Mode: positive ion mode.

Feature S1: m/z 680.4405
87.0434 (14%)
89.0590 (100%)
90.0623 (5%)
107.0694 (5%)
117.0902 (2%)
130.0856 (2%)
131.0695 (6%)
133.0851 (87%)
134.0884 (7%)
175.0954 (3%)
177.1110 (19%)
C30H66NO15+; most likely C30H62O15 as [M+NH4]+. No structure assigned. Confidence 0.87. Elutes at 4.3 min.
Possible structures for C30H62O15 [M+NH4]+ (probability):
- 43% CCOCCOCCOCCOCCOCCOCCOCCOCCOCCOCCOCCOCCOCCOCCO
- 17% OCCOCCOCCOCCOCCOCCOCCCCOCCOCCOCCOCCOCCOCCOCCO
- 40% not listed
Peak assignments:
- 87.0434: C4H7O2+
- 89.0590: C4H9O2+
- 107.0694: C4H11O3+
- 131.0695: C6H11O3+
- 133.0851: C6H13O3+
- 177.1110: C8H17O4+

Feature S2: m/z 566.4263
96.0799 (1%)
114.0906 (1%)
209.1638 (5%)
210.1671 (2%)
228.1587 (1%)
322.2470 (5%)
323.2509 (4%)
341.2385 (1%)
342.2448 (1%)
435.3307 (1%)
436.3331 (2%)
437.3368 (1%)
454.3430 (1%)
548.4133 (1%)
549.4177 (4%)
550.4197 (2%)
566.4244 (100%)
C30H56N5O5+; most likely C30H55N5O5 as [M+H]+. No structure assigned. This scan alone may not settle the call. Confidence 0.77. Elutes at 4.3 min.
Possible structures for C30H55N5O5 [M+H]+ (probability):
- 32% O=C1CCCCCNC(=O)CCCCCNC(=O)CCCCCNC(=O)CCCCCNC(=O)CCCCCN1
- 68% not listed
Peak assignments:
- 96.0799: C6H10N+
- 114.0906: C6H12NO+
- 209.1638: C12H21N2O+
- 228.1587: C12H22NO3+
- 322.2470: C18H32N3O2+
- 435.3307: C24H43N4O3+
- 548.4133: C30H54N5O4+
- 566.4244: precursor

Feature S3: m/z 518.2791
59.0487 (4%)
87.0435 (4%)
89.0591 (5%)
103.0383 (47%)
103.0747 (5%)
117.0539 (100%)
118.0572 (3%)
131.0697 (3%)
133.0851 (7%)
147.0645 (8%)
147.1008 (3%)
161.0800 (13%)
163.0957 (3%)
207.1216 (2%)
[M+NH4]+ of C21H40O13; best candidate, uncertain: COC(=O)COCCOCCOCCOCCOCCOCCOCCOCCOCC(=O)O. Likely class: Carboxylic acids and derivatives. Confidence 0.67. Elutes at 4.4 min.
Possible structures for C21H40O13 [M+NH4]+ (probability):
- 67% COC(=O)COCCOCCOCCOCCOCCOCCOCCOCCOCC(=O)O
- 33% not listed
Peak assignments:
- 59.0487: C3H7O+
- 89.0591: C4H9O2+
- 103.0383: C4H7O3+
- 103.0747: C5H11O2+
- 117.0539: C5H9O3+
- 133.0851: C6H13O3+
- 147.0645: C6H11O4+
- 161.0800: C7H13O4+

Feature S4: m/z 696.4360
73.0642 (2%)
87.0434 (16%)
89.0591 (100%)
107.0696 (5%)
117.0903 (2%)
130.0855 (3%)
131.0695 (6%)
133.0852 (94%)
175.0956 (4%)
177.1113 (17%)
Likely HO-PEG15-OH, OCCOCCOCCOCCOCCOCCOCCOCCOCCOCCOCCOCCOCCOCCOCCO (C30H62O16, [M+NH4]+). Likely class: Organooxygen compounds. Confidence 0.89. Elutes at 4.4 min.
Possible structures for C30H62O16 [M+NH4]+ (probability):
- 89% HO-PEG15-OH, OCCOCCOCCOCCOCCOCCOCCOCCOCCOCCOCCOCCOCCOCCOCCO
- 11% not listed
Peak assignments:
- 87.0434: C4H7O2+
- 89.0591: C4H9O2+
- 107.0696: C4H11O3+
- 131.0695: C6H11O3+
- 133.0852: C6H13O3+
- 177.1113: C8H17O4+

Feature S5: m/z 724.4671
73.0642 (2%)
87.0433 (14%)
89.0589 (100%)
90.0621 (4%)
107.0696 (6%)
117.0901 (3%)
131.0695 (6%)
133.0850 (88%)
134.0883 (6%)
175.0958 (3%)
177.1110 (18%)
Tentative composition C32H70NO16+. Confidence 0.59. Elutes at 4.4 min.
Possible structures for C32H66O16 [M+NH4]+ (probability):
- 11% OCCOCCOCCOCCOCCOCCOCCOCCCCOCCOCCOCCOCCOCCOCCOCCO (in silico)
- 4% CCOCCOCCOCCOCCOCCOCCOCCOCCOCCOCCOCCOCCOCCOCCOCCO
- 85% not listed
Peak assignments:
- 87.0433: C4H7O2+
- 89.0589: C4H9O2+
- 107.0696: C4H11O3+
- 131.0695: C6H11O3+
- 133.0850: C6H13O3+
- 177.1110: C8H17O4+

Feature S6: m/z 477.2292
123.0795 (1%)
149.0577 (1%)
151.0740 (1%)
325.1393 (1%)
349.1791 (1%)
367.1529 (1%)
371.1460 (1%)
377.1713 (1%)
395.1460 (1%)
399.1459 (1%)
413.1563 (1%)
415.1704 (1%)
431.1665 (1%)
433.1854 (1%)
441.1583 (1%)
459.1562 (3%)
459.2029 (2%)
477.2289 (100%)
Composition C20H38NaO11+; not identified further. This ion alone may not settle the call. Elutes at 4.5 min.

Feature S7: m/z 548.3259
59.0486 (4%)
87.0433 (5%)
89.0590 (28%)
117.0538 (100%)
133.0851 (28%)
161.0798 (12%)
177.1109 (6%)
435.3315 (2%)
Likely COC(=O)COCCOCCOCCOCCOCCOCCOCCOCCOCCOCCO (C23H46O13, [M+NH4]+). Likely class: Carboxylic acids and derivatives. Confidence 0.73. Elutes at 4.5 min.
Possible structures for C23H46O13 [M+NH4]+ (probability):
- 73% COC(=O)COCCOCCOCCOCCOCCOCCOCCOCCOCCOCCO
- 4% O=C(O)CCOCCOCCOCCOCCOCCOCCOCCOCCOCCOCCO
- 23% not listed
Peak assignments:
- 87.0433: C4H7O2+
- 89.0590: C4H9O2+
- 117.0538: C5H9O3+
- 133.0851: C6H13O3+
- 161.0798: C7H13O4+
- 177.1109: C8H17O4+

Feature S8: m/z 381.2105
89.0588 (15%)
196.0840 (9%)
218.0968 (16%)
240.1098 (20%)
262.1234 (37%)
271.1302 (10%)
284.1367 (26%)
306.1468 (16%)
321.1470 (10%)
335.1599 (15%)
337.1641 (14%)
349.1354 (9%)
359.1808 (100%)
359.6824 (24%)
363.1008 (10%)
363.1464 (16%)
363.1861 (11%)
Composition C17H33O9+; not identified further. This ion alone may not settle the call. Elutes at 4.5 min.

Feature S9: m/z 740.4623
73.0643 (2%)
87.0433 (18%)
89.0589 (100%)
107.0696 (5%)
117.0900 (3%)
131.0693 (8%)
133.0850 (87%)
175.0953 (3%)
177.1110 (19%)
Likely HO-PEG16-OH, OCCOCCOCCOCCOCCOCCOCCOCCOCCOCCOCCOCCOCCOCCOCCOCCO (C32H66O17, [M+NH4]+). Confidence 0.84. Elutes at 4.5 min.
Possible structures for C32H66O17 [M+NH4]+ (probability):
- 84% HO-PEG16-OH, OCCOCCOCCOCCOCCOCCOCCOCCOCCOCCOCCOCCOCCOCCOCCOCCO
- 16% not listed
Peak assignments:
- 87.0433: C4H7O2+
- 89.0589: C4H9O2+
- 107.0696: C4H11O3+
- 131.0693: C6H11O3+
- 133.0850: C6H13O3+
- 177.1110: C8H17O4+

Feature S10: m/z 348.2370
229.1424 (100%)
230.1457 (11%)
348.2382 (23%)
Tentative composition C17H34NO6+. Confidence 0.67. Elutes at 4.5 min.
Peak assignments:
- 229.1424: C12H21O4+
- 348.2382: precursor

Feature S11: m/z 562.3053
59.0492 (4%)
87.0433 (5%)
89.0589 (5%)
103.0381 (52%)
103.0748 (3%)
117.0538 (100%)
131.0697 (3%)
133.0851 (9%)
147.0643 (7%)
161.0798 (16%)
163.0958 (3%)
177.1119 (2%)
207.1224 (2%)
[M+NH4]+ of C23H44O14; best candidate, uncertain: COC(=O)COCCOCCOCCOCCOCCOCCOCCOCCOCCOCC(=O)O. Confidence 0.63. Elutes at 4.6 min.
Possible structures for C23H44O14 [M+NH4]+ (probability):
- 63% COC(=O)COCCOCCOCCOCCOCCOCCOCCOCCOCCOCC(=O)O
- 37% not listed
Peak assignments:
- 87.0433: C4H7O2+
- 89.0589: C4H9O2+
- 103.0381: C4H7O3+
- 117.0538: C5H9O3+
- 133.0851: C6H13O3+
- 147.0643: C6H11O4+
- 161.0798: C7H13O4+

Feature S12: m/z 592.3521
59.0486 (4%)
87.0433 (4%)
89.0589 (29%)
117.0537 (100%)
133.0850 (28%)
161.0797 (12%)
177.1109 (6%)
Likely COC(=O)COCCOCCOCCOCCOCCOCCOCCOCCOCCOCCOCCO (C25H50O14, [M+NH4]+). Confidence 0.74. Elutes at 4.6 min.
Possible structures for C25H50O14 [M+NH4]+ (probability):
- 74% COC(=O)COCCOCCOCCOCCOCCOCCOCCOCCOCCOCCOCCO
- 26% not listed
Peak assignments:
- 59.0486: C3H7O+
- 87.0433: C4H7O2+
- 89.0589: C4H9O2+
- 117.0537: C5H9O3+
- 133.0850: C6H13O3+
- 161.0797: C7H13O4+
- 177.1109: C8H17O4+

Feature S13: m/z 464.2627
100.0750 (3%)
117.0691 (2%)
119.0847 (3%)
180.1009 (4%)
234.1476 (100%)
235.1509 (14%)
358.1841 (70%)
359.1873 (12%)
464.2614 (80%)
Tentative composition C25H38NO7+. Confidence 0.54. Elutes at 4.6 min.
Peak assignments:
- 234.1476: C14H20NO2+
- 358.1841: C17H28NO7+
- 464.2614: precursor

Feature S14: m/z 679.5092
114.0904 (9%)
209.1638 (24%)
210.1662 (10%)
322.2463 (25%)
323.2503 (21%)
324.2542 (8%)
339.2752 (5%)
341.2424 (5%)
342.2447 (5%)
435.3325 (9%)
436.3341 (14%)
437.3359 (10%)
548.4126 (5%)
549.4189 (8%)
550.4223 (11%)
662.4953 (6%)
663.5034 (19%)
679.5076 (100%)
Tentative composition C36H67N6O6+. This scan alone may not settle the call. Confidence 0.79. Elutes at 4.6 min.
Peak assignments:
- 114.0904: C6H12NO+
- 209.1638: C12H21N2O+
- 322.2463: C18H32N3O2+
- 435.3325: C26H45NO4+•
- 437.3359: C25H45N2O4+
- 548.4126: C30H54N5O4+
- 550.4223: C34H54N4O2+•
- 679.5076: precursor

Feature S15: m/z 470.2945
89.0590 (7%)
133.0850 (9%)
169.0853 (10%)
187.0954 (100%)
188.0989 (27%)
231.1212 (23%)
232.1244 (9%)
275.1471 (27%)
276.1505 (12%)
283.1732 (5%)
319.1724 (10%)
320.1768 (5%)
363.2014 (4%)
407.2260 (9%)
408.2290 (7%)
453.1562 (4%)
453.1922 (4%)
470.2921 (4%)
Fragments with one fitting formula: 169.0853 C9H13O3+, 133.0850 C6H13O3+, 89.0590 C4H9O2+. Elutes at 4.7 min.

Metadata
Source given for the study: environmental samples
Instrument: LTQ Orbitrap Elite
Study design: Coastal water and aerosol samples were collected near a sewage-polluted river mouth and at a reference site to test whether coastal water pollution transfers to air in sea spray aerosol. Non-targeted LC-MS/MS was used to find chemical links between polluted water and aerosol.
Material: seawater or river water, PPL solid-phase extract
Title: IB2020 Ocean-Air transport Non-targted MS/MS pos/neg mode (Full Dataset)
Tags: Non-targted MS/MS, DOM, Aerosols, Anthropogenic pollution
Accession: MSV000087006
